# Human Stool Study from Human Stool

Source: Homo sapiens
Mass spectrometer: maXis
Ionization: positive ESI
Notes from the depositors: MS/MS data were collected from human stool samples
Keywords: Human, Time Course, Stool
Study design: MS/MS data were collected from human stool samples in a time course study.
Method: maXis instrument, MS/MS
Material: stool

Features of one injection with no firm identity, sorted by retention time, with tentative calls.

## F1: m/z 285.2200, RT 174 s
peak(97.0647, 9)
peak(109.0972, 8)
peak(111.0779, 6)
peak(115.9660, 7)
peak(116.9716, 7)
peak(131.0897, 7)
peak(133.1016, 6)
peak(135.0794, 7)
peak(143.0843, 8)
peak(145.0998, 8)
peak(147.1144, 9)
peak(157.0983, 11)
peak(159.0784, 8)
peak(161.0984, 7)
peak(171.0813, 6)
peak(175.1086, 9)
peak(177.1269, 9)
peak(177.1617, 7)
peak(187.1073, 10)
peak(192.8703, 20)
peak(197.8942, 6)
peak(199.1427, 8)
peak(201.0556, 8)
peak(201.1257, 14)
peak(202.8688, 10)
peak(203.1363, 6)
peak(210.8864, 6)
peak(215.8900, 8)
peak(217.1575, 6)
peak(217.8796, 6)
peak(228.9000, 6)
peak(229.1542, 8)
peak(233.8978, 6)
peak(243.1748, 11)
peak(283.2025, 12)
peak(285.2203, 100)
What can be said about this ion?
Composition C20H29O+; not identified further. A better scan would help confirm this.

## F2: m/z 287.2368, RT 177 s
peak(105.0701, 13) "C8H9+"
peak(107.0861, 17) "C8H11+"
peak(109.0995, 14) "C8H13+"
peak(123.1172, 12) "C9H15+"
peak(129.0706, 9) "C10H9+"
peak(131.0835, 12)
peak(133.1009, 20) "C10H13+"
peak(135.1162, 14) "C10H15+"
peak(143.0859, 12) "C11H11+"
peak(145.0997, 15) "C11H13+"
peak(147.0799, 12) "C10H11O+"
peak(147.1172, 20) "C11H15+"
peak(148.1191, 10)
peak(149.1316, 17) "C11H17+"
peak(151.1107, 18) "C10H15O+"
peak(157.0986, 13)
peak(159.1166, 17) "C12H15+"
peak(161.0978, 15) "C11H13O+"
peak(163.1492, 13) "C12H19+"
peak(171.1139, 25)
peak(173.1302, 19)
peak(183.1110, 10)
peak(185.1341, 13) "C14H17+"
peak(187.1467, 11) "C14H19+"
peak(197.1325, 13)
peak(199.1487, 20) "C15H19+ loss of C5H12O"
peak(203.1423, 10) "C14H19O+ loss of C6H12"
peak(210.8780, 9)
peak(213.1604, 16)
peak(227.1784, 11) "C17H23+ loss of C3H8O"
peak(231.1735, 9) "C16H23O+ loss of C4H8"
peak(235.8994, 10)
peak(259.2049, 11) "C18H27O+ loss of C2H4"
peak(269.2220, 19)
peak(285.2222, 36)
peak(287.2358, 100) "C20H31O+ (precursor)"
Identity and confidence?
Composition C20H31O+; not identified further. Confidence 1.00.

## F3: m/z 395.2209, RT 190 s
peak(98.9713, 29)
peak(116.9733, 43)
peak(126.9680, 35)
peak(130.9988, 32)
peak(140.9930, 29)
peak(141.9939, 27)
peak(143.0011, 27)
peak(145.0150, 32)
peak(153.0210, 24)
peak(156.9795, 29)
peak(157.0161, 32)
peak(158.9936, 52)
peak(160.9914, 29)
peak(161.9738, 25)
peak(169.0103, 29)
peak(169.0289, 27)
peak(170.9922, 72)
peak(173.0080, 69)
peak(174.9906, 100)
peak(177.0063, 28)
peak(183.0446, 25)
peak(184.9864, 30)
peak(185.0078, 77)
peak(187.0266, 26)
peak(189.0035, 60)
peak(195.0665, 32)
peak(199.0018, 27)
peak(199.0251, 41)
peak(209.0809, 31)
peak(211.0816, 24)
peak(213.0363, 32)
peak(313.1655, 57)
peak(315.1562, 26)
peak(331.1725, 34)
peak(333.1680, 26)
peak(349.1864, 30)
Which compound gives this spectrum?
Reads as metal adduct ion. A better scan would help confirm this. Confidence 0.64.

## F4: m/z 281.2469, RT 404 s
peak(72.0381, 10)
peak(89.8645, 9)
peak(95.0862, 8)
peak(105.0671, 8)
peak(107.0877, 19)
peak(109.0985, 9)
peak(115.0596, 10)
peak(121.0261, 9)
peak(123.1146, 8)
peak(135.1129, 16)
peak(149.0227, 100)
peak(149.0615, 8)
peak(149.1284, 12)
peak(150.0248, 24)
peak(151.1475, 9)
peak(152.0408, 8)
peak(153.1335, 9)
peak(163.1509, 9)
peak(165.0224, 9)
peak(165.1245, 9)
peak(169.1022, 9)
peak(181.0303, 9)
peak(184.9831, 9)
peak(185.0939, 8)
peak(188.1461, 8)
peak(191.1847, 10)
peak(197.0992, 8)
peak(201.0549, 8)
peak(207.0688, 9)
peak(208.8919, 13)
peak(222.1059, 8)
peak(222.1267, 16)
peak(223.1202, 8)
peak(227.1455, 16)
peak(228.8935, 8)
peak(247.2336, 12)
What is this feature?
Fragments with one fitting formula: 95.0862 C7H11+. Formula: undetermined. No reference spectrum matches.

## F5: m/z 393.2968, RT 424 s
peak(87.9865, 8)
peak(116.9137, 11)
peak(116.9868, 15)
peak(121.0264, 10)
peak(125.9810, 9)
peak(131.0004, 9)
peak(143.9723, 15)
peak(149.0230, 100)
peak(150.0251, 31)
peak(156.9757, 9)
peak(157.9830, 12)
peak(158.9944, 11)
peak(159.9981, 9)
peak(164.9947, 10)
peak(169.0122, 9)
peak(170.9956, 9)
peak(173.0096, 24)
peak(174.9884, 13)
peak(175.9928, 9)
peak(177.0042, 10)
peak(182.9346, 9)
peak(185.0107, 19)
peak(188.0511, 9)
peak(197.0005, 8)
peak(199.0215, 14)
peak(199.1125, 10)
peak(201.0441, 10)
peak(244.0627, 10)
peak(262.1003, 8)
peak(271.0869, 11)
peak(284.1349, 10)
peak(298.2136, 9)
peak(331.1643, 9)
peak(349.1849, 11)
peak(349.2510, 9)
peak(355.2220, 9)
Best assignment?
Tentative composition C22H42NaO4+. A better scan would help confirm this. Some main peaks are unassigned, so the spectrum may be mixed.

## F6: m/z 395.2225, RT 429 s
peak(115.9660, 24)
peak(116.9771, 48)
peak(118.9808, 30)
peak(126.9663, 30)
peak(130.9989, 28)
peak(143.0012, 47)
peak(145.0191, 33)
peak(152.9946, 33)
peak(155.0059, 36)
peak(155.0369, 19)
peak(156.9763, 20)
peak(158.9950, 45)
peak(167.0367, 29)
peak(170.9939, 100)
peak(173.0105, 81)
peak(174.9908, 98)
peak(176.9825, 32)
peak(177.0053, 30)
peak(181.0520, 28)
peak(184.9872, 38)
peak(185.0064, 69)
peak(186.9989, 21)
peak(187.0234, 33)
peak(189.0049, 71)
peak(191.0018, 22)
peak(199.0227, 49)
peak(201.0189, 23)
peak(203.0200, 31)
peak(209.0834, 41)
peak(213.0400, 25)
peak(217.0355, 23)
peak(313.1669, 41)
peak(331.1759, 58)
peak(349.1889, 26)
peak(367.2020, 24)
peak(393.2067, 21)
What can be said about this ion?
Reads as metal adduct ion. A better scan would help confirm this. Confidence 0.54.

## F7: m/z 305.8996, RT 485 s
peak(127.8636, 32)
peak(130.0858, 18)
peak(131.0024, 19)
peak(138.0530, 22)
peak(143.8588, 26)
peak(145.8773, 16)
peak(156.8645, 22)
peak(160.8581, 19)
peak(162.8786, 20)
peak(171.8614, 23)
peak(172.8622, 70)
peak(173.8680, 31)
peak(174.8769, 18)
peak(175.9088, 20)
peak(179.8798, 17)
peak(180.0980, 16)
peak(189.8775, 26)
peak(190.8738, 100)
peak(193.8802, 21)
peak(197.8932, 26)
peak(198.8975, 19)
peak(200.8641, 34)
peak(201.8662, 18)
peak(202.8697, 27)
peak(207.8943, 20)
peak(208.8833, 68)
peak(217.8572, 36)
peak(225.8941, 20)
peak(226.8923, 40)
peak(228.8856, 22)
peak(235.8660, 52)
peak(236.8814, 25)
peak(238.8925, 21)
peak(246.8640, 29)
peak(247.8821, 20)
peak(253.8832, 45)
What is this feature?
Reads as inorganic or metal-containing ion. A better scan would help confirm this. Confidence 0.78.

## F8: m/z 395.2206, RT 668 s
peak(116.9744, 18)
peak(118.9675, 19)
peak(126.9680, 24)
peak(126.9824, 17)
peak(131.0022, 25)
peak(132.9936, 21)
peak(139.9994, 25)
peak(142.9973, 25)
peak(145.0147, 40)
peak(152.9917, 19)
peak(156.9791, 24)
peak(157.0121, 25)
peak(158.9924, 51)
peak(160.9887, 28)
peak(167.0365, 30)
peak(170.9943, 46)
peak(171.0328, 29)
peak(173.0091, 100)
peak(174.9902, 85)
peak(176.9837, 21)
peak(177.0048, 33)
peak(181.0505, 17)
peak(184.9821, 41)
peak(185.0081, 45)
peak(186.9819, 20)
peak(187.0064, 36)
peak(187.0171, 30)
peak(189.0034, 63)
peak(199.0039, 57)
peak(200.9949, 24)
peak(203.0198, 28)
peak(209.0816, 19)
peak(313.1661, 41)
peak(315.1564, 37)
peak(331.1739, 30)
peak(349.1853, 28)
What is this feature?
Reads as metal adduct ion. A better scan would help confirm this. Confidence 0.57.

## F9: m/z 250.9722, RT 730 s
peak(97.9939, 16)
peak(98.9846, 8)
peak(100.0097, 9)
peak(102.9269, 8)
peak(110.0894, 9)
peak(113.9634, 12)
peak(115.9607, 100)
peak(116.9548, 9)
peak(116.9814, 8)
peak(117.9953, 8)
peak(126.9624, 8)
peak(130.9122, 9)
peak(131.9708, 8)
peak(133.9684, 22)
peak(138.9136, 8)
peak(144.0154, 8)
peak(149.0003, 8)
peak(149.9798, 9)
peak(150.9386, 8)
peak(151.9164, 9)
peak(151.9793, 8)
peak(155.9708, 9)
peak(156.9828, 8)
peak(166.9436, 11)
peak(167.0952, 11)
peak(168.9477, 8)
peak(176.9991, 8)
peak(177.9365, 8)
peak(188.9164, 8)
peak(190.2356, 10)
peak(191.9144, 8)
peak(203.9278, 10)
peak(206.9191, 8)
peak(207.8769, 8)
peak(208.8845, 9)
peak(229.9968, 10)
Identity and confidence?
Tentative formulas, best first: C7H8ClN2O2S2+, score 0.12. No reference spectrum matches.

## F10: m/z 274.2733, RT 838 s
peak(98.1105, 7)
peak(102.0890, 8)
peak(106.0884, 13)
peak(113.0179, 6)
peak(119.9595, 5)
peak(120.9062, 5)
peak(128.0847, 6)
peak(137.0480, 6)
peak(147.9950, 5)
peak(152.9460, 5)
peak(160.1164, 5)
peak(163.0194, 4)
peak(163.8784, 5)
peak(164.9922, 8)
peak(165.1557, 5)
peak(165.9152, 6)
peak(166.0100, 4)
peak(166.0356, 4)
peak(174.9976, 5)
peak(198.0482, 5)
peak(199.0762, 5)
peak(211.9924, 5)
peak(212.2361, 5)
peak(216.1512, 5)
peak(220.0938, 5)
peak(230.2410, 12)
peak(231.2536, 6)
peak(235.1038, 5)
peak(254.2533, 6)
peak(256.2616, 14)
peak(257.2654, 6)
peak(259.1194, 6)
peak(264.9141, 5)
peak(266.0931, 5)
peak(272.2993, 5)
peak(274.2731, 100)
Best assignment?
Tentative composition C16H36NO2+.

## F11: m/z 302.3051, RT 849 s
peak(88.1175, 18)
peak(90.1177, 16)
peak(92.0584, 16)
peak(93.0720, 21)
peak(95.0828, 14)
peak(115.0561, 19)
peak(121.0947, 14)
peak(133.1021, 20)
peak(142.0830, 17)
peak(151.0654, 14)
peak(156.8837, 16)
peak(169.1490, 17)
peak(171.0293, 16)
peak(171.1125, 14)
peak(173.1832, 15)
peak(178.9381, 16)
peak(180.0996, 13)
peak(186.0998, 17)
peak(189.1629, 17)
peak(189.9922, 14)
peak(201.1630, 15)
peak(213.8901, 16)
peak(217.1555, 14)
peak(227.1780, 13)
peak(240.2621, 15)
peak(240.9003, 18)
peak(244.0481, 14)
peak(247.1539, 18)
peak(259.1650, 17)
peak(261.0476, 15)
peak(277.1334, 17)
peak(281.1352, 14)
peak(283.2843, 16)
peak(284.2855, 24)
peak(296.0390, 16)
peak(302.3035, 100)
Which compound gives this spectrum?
Tentative composition C18H40NO2+. Some main peaks are unassigned, so the spectrum may be mixed.

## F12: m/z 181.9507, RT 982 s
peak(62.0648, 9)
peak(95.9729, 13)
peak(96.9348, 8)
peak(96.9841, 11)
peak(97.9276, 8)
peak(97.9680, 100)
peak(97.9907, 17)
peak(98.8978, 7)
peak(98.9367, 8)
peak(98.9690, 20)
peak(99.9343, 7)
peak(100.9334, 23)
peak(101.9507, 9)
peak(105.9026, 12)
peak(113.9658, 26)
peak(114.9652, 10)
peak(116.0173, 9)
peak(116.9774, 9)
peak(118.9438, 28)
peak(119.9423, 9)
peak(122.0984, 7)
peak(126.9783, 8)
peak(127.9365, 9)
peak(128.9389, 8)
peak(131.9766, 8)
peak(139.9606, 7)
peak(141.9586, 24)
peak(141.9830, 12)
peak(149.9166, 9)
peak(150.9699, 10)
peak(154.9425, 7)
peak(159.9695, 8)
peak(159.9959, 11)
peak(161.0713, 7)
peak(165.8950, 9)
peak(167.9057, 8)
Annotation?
Reads as inorganic or metal-containing ion. A better scan would help confirm this. Confidence 0.78.

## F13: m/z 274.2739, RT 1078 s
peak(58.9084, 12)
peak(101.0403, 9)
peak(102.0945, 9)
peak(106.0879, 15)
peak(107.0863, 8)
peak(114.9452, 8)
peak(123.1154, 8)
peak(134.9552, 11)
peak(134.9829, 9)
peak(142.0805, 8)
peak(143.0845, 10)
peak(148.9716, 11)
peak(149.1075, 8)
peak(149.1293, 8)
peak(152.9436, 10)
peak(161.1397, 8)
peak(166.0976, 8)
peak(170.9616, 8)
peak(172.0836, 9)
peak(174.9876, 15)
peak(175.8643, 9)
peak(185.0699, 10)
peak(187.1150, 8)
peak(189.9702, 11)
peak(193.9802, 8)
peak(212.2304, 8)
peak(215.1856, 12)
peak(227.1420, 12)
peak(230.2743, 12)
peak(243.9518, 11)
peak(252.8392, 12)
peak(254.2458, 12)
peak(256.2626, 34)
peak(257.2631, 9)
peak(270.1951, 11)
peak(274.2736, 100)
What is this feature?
Tentative composition C16H36NO2+.

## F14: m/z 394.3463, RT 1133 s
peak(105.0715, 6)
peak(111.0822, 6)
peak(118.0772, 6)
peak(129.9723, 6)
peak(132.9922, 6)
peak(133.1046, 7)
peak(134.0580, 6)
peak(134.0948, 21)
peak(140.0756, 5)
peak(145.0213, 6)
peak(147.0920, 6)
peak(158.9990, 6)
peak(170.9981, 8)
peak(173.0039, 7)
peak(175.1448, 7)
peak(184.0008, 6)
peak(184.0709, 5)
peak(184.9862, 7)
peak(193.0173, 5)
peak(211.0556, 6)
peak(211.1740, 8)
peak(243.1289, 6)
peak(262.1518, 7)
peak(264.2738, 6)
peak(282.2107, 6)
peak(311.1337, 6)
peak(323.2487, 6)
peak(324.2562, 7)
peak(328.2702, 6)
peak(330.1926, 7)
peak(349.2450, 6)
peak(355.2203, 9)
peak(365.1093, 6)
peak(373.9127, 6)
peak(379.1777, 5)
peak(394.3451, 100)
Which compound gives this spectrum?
Tentative composition C28H44N+. A better scan would help confirm this.
